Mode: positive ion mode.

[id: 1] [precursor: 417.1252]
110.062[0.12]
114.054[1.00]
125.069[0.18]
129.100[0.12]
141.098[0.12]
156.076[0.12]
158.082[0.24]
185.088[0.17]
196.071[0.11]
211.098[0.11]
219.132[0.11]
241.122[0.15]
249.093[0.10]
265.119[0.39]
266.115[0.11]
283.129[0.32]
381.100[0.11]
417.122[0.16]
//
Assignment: Formula: undetermined. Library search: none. RT 2.6 min.

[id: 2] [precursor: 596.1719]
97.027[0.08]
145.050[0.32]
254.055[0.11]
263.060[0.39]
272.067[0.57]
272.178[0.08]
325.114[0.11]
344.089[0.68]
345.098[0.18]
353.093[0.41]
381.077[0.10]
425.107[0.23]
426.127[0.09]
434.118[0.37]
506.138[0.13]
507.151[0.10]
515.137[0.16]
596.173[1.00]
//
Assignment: Neutral losses: C6H10O5 to 434.118, C12H20O10 to 272.067. Ranked ion formulas (unconfirmed): C25H30N3O14+ 0.18. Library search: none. RT 2.9 min.

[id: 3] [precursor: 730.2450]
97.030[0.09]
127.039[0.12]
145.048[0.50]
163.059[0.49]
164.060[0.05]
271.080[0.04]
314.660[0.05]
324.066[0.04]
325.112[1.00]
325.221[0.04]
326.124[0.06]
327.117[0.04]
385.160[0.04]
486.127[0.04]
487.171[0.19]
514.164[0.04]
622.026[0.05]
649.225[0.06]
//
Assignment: Ranked ion formulas (unconfirmed): C28H44NO21+ 0.16. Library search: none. RT 3.4 min.

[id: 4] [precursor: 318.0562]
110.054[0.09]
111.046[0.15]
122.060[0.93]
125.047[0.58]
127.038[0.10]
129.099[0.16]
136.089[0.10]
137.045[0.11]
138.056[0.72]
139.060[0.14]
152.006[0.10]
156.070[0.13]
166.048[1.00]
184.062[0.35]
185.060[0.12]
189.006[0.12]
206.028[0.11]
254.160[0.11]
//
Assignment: Low-mass fragments fit 111.046 C6H7O2+. Ranked ion formulas (unconfirmed): C14H12N3O4S+ 0.12. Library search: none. RT 3.7 min.

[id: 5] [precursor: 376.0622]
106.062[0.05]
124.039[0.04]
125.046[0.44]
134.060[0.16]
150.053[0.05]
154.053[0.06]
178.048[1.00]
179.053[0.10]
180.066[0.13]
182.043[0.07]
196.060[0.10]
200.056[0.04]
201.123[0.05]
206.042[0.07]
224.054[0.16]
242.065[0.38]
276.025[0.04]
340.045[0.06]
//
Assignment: Ranked ion formulas (unconfirmed): C12H14N3O11+ 0.22; C13H18N3O6S2+ 0.11. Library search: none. RT 3.8 min.

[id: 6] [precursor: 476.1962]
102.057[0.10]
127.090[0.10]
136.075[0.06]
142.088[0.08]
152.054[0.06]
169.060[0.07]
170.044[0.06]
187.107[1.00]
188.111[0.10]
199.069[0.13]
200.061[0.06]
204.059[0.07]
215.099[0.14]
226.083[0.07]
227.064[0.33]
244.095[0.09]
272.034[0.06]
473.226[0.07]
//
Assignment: C18H30N5O10+; most likely C18H29N5O10 as [M+H]+. No structure assigned. A better scan would help confirm this. Estimated probability 0.73. RT 4.2 min.
Ranked candidates for C18H29N5O10 [M+H]+: CC(C)C(NC(=O)C(N)CC(=O)O)C(=O)NC(CCC(=O)O)C(=O)NC(CC(N)=O)C(=O)O (in silico) (0.14); other (0.86)
Peaks: 102.057 C4H8NO2+; 136.075 C8H10NO+; 142.088 C7H12NO2+; 169.060 C7H9N2O3+; 170.044 C7H8NO4+; 187.107 C8H15N2O3+; 215.099 C4H15N4O6+; 226.083 C9H12N3O4+; 272.034 C5H10N3O10+

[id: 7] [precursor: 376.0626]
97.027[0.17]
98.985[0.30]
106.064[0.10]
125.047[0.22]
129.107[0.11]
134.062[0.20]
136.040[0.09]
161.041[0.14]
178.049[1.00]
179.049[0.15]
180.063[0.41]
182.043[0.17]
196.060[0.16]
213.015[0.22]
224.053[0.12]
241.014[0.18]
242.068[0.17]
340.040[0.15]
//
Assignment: Neutral losses: 2 H2O to 340.040. Formula: undetermined. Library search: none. RT 4.9 min.

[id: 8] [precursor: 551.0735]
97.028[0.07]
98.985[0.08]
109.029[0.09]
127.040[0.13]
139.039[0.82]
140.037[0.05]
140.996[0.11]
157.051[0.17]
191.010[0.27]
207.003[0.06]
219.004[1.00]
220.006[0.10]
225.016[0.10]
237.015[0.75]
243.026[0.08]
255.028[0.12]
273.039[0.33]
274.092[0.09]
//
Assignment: Ranked ion formulas (unconfirmed): C20H25O14P2+ 0.46. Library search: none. RT 5.3 min.

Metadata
Source given for the study: Colostethus panamansis
Mass spectrometer: maXis
Medium: R2A broth
Setting: ventral skin
Extract: ethyl acetate
Title: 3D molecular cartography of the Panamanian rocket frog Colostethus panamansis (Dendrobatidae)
Tags: Colostethus panamansis, 3D molecular cartography, skin-associated bacteria
